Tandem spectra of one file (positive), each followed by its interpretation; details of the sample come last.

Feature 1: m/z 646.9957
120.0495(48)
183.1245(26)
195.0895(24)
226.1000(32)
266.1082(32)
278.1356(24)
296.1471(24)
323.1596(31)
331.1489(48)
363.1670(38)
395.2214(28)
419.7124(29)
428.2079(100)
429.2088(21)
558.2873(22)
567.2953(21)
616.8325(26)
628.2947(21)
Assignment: Formula: undetermined. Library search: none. Elutes at 4.3 min.

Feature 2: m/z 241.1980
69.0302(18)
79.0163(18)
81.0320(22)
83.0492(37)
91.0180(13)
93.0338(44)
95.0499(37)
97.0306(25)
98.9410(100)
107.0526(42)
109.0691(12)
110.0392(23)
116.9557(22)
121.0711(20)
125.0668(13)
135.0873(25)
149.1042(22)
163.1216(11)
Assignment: Formula: undetermined. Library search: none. Elutes at 4.6 min.

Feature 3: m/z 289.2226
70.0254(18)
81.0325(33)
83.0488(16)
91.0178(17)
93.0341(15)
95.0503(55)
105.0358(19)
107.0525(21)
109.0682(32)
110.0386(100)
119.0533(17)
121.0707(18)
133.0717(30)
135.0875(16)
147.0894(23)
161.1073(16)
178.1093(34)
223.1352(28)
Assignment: Formula: undetermined. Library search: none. Elutes at 4.2 min.

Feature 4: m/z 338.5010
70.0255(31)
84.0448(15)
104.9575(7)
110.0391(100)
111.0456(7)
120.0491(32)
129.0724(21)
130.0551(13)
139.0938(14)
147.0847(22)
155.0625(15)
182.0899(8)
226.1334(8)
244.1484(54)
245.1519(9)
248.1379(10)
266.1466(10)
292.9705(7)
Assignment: Low-mass fragments fit 84.0448 C4H6NO+. Often a marker: 84.0448 (glutamate or glutamine fragment); isomers are possible. Formula: undetermined. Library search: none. Elutes at 5.2 min.

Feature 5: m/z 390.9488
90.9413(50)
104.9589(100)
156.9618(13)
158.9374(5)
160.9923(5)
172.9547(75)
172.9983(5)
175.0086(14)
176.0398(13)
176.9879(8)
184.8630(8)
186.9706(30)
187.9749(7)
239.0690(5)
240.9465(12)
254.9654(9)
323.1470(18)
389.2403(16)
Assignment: Reads as inorganic or metal-containing ion. Elutes at 7.9 min.

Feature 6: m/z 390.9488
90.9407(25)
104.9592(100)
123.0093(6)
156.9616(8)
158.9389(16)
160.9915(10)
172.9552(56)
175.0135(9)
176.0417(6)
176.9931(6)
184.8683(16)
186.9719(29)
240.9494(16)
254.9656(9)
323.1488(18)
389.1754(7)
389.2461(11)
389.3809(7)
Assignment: Reads as inorganic or metal-containing ion. Elutes at 7.3 min.

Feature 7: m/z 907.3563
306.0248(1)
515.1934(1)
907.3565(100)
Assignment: Best ion formula, uncertain: C42H60NaO20+. This scan alone may not settle the call. Elutes at 6.6 min.

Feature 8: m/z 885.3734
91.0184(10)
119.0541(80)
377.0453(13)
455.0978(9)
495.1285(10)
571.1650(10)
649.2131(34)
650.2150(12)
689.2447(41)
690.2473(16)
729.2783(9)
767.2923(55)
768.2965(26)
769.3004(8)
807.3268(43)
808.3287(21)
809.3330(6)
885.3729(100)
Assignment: Best ion formula, uncertain: C42H61O20+. Another ion of the same compound would help confirm this. Elutes at 6.6 min.
Peaks:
455.0978 C23H19O10+
571.1650 C25H31O15+
649.2131 C31H37O15+
729.2783 C30H49O20+
767.2923 C40H47O15+
807.3268 C36H55O20+ loss of C6H6
885.3729 precursor

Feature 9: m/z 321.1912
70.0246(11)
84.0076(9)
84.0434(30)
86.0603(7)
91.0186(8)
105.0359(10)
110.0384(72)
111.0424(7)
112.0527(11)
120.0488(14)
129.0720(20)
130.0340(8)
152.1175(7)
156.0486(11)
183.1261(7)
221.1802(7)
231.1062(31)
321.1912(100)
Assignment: Low-mass fragments fit 152.1175 C8H14N3+, 86.0603 C4H8NO+, 84.0076 C3H2NO2+. Formula: undetermined. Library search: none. Elutes at 4.3 min.

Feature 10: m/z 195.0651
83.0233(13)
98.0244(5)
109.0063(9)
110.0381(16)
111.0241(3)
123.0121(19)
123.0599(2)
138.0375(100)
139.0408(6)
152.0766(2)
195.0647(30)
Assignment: Formula: undetermined. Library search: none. Elutes at 6.9 min.

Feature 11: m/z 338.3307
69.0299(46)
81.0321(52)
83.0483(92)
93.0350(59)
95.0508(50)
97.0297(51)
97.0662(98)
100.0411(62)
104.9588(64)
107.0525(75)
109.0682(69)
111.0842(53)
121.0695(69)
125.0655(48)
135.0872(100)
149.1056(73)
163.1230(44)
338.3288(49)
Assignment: Formula: undetermined. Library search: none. Elutes at 6.8 min.

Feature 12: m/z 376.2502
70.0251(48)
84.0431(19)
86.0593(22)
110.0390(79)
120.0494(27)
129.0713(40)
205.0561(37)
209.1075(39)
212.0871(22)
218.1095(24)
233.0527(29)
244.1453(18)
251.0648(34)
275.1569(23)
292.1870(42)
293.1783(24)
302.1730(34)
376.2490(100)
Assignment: Low-mass fragments fit 86.0593 C4H8NO+. Formula: undetermined. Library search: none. Elutes at 4.5 min.

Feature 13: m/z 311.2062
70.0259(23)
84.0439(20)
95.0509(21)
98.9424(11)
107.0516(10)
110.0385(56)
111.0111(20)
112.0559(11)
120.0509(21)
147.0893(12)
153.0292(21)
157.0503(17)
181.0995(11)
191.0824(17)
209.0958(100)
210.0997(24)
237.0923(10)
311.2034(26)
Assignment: Low-mass fragments fit 153.0292 C6H5N2O3+, 84.0439 C4H6NO+. Often a marker: 84.0439 (glutamate or glutamine fragment); isomers are possible. Formula: undetermined. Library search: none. Elutes at 4.3 min.

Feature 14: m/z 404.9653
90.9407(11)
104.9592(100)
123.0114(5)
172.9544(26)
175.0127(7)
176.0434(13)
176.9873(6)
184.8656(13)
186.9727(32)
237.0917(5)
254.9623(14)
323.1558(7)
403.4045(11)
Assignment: Reads as inorganic or metal-containing ion. Elutes at 7.9 min.

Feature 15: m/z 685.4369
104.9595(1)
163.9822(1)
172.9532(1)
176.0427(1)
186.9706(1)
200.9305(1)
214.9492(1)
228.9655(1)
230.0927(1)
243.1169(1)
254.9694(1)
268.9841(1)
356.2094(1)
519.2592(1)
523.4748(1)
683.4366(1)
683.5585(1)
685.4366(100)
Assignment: Composition C42H63NaO4P+; not identified further. Another ion of the same compound would help confirm this. Elutes at 7.0 min.

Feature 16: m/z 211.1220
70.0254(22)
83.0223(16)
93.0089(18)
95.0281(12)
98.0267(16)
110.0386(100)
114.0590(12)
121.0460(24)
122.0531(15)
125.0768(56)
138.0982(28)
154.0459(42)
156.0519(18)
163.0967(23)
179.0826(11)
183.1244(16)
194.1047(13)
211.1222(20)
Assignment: Formula: undetermined. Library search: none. Elutes at 4.3 min.

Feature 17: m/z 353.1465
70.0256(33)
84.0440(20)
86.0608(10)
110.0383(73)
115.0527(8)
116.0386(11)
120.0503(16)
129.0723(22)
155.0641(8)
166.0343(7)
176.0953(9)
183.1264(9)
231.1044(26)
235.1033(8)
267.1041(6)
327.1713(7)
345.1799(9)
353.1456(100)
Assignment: Low-mass fragments fit 86.0608 C4H8NO+, 84.0440 C4H6NO+. Often a marker: 84.0440 (glutamate or glutamine fragment); isomers are possible. Formula: undetermined. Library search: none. Elutes at 4.2 min.

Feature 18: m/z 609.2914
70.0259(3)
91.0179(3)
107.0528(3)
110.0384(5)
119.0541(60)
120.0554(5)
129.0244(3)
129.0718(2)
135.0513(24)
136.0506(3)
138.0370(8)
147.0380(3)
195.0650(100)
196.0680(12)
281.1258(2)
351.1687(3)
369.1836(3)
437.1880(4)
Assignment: Candidate ion formulas, none certain: C34H40F3N4OS+ (score 0.11, explains 97%). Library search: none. Elutes at 4.6 min.

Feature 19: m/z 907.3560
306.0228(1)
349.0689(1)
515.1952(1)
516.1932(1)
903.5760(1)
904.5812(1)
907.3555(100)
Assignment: Best ion formula, uncertain: C42H60NaO20+. This scan alone may not settle the call. Elutes at 6.7 min.
Peaks:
306.0228 C10H10O11+•
907.3555 precursor

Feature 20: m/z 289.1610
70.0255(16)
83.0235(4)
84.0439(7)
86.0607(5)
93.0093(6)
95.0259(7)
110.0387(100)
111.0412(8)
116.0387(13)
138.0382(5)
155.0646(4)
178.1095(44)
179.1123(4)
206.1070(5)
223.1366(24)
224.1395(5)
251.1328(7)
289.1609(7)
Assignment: Low-mass fragments fit 86.0607 C4H8NO+, 84.0439 C4H6NO+. Formula: undetermined. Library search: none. Elutes at 5.2 min.

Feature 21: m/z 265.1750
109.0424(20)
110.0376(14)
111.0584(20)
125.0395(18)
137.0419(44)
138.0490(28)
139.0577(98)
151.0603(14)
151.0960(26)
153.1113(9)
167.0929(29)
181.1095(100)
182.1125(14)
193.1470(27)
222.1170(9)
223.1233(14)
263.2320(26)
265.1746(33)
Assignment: Formula: undetermined. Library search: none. Elutes at 4.2 min.

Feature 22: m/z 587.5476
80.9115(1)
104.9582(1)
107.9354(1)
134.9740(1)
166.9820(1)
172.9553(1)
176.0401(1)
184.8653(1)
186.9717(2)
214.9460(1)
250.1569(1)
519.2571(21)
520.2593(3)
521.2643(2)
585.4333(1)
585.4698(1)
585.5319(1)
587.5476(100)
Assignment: Reads as inorganic or metal-containing ion. This scan alone may not settle the call. Elutes at 7.0 min.

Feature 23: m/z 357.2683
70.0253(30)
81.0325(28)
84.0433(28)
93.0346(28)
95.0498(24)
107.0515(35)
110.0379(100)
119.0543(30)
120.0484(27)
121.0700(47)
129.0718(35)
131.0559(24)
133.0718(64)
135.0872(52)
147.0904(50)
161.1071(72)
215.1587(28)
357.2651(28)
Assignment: Low-mass fragments fit 95.0498 C6H7O+. Formula: undetermined. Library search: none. Elutes at 4.3 min.

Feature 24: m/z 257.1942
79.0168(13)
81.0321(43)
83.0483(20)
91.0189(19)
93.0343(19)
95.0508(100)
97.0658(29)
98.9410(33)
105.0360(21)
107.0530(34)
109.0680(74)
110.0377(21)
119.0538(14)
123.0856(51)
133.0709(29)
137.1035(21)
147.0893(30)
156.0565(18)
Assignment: Formula: undetermined. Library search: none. Elutes at 4.7 min.

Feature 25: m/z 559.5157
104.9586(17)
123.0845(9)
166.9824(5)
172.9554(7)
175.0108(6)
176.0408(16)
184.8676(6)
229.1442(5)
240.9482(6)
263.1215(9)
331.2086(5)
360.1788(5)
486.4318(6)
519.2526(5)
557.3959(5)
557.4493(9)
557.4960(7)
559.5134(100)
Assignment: Reads as inorganic or metal-containing ion. This scan alone may not settle the call. Elutes at 7.3 min.

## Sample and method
Species: Paenibacillus
MS platform: impact HD
Medium: BHI
Material: bacterial culture extract
Time: 48 h
Title: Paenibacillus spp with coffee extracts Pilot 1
Keywords: Paenibacillus, Coffee
